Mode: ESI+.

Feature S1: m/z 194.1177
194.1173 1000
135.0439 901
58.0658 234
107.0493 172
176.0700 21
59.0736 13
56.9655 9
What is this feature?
[M]+ of C11H16NO2; best candidate, uncertain: (4-carboxyphenyl)methyl-trimethylazanium, C[N+](C)(C)Cc1ccc(C(=O)O)cc1. (p = 0.58). Observed at 2497 s.
Structure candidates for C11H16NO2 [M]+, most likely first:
58% (4-carboxyphenyl)methyl-trimethylazanium, C[N+](C)(C)Cc1ccc(C(=O)O)cc1
6% (3-carboxyphenyl)methyl-trimethylazanium, C[N+](C)(C)Cc1cccc(C(=O)O)c1
36% other
Peak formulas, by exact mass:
m/z 194.1173 C11H16NO2+ precursor
m/z 135.0439 C8H7O2+ (C3H9N lost)
m/z 107.0493 C7H7O+ (C4H9NO lost)
m/z 58.0658 C3H8N+

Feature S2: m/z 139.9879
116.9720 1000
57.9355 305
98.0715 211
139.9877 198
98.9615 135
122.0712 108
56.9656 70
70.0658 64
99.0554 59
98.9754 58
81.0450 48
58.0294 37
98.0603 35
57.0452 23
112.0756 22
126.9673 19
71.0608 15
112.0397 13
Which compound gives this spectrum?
Unassigned. Observed at 2501 s.

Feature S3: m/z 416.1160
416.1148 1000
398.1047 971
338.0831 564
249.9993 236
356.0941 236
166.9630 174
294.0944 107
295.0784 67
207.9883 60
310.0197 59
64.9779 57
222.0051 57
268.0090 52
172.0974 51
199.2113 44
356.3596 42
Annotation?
Ion C15H23NNaO11+, likely [M+Na]+ of C15H23NO11; structure open. Observed at 2500 s.

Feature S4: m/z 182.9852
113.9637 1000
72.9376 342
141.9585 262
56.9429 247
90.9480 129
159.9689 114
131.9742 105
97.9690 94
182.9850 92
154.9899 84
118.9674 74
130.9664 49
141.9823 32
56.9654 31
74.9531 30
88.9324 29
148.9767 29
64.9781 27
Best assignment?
Likely inorganic or metal-containing ion. (p = 0.80). Observed at 2502 s.

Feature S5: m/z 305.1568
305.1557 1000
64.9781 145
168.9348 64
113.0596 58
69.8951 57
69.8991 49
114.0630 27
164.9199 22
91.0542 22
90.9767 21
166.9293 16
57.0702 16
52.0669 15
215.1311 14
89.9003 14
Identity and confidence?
Low-mass fragments fit 113.0596 C6H9O2+, 91.0542 C7H7+, 57.0702 C4H9+. Observed at 2499 s.

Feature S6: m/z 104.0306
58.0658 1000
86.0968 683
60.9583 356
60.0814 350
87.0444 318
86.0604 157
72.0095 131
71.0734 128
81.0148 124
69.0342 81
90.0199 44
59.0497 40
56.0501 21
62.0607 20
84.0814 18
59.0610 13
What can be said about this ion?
No confident match or formula. Observed at 2498 s.

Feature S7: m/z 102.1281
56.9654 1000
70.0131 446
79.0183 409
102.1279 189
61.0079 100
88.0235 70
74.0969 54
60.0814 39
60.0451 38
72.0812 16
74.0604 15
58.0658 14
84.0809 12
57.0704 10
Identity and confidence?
Low-mass fragments fit 74.0969 C4H12N+. Observed at 2500 s.

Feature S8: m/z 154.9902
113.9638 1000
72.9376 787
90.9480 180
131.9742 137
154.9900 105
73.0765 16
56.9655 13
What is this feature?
Likely inorganic or metal-containing ion. (p = 0.80). Observed at 2502 s.

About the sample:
Acquired on: Q Exactive Plus
Study design: Large intestine from mice infected with Trypanosoma cruzi or uninfected, treated with carnitine, benznidazole or vehicle during acute Chagas disease. The study examines metabolic effects of treatment on the tissue.
Run type: blank
Dataset: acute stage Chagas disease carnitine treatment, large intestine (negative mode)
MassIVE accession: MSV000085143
